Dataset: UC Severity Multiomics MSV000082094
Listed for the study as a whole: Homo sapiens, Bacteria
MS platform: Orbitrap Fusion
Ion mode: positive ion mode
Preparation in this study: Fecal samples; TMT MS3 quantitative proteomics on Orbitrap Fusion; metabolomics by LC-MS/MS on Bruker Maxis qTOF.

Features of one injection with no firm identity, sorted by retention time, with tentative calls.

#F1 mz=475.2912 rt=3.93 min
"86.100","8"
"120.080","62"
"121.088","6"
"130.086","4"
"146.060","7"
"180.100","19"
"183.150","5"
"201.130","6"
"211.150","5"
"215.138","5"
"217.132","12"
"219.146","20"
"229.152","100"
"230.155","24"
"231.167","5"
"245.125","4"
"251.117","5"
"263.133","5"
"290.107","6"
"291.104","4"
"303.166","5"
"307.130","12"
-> Likely formula C25H38N4O5 ([M+H]+, ion C25H39N4O5+). This scan alone may not settle the call. (p = 0.93).
Peaks: 120.080 = C8H10N+ | 130.086 = C6H12NO2+ | 146.060 = C9H8NO+ | 183.150 = C10H19N2O+ | 215.138 = C10H19N2O3+ | 217.132 = C13H17N2O+ | 219.146 = C8H19N4O3+ | 229.152 = C11H21N2O3+ | 245.125 = C9H17N4O4+ | 251.117 = C16H15N2O+ | 263.133 = C9H19N4O5+ | 303.166 = C12H23N4O5+ | 307.130 = C15H19N2O5+
Possible structures for C25H38N4O5 [M+H]+ (probability): CCC(C)C(NC(=O)C1CCCN1C(=O)C(Cc1ccccc1)NC(=O)C(N)C(C)C)C(=O)O (in silico) 11% | CC(C)CC(NC(=O)C1CCCN1C(=O)C(Cc1ccccc1)NC(=O)C(N)C(C)C)C(=O)O (in silico) 4% | none of these 85%

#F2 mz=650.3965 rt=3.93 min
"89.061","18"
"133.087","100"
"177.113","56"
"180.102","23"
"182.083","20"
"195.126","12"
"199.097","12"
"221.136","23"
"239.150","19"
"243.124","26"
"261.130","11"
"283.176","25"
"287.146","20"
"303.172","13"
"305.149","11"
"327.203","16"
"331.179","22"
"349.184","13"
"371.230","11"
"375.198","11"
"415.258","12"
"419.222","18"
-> Ion formula probably C28H60NO15+. This scan alone may not settle the call. (p = 0.71).
Peaks: 133.087 = C6H13O3+ | 177.113 = C8H17O4+ | 180.102 = C10H14NO2+ | 199.097 = C10H15O4+ | 221.136 = C10H21O5+ | 239.150 = C10H23O6+ | 243.124 = C12H19O5+ | 261.130 = C12H21O6+ | 283.176 = C12H27O7+ | 287.146 = C14H23O6+ | 303.172 = C22H23O+ | 349.184 = C16H29O8+

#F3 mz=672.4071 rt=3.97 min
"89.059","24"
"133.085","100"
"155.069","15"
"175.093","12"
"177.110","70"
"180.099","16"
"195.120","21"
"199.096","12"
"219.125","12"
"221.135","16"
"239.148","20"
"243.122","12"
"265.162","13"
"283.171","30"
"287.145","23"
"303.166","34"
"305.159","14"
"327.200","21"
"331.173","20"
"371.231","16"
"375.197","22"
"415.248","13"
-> Fragments with one fitting formula: 89.059 C4H9O2+.

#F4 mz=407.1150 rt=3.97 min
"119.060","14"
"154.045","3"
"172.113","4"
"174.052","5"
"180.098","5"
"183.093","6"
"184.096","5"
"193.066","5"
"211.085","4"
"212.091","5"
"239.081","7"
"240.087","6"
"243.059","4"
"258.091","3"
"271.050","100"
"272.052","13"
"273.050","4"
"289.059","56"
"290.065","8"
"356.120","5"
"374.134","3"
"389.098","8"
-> Formula candidates: C21H19N4O3S+ (score 0.13, explains 92%).

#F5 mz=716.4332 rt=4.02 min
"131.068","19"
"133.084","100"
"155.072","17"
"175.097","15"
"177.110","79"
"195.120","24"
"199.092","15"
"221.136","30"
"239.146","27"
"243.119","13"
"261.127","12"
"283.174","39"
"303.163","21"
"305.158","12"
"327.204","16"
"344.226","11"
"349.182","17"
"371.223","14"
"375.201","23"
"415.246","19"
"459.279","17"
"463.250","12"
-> Not annotated.

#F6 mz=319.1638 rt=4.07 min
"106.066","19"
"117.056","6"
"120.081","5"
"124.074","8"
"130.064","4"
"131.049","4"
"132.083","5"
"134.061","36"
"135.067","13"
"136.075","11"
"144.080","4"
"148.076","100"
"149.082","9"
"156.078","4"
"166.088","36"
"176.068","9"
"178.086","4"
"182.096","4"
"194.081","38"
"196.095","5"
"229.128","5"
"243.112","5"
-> Likely formula C17H22N2O4 ([M+H]+, ion C17H23N2O4+). (p = 0.84).
Peaks: 106.066 = C7H8N+ | 120.081 = C8H10N+ | 124.074 = C7H10NO+ | 134.061 = C8H8NO+ | 136.075 = C8H10NO+ | 148.076 = C9H10NO+ | 178.086 = C10H12NO2+ | 194.081 = C10H12NO3+ | 196.095 = C10H14NO3+ | 243.112 = C14H15N2O2+ (C3H8O2 lost)

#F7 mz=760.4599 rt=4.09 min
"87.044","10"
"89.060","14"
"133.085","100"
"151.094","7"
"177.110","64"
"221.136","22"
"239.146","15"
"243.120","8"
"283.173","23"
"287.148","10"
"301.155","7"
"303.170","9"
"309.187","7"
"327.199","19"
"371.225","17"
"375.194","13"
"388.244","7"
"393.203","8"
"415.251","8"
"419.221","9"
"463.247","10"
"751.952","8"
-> Fragments with one fitting formula: 89.060 C4H9O2+, 87.044 C4H7O2+.

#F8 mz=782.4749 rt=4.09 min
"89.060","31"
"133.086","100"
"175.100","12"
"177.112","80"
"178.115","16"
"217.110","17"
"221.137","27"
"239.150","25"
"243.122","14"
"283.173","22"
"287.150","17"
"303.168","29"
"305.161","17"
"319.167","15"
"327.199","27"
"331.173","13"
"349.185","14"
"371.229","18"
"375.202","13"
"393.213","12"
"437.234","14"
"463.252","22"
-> Fragments with one fitting formula: 89.060 C4H9O2+.
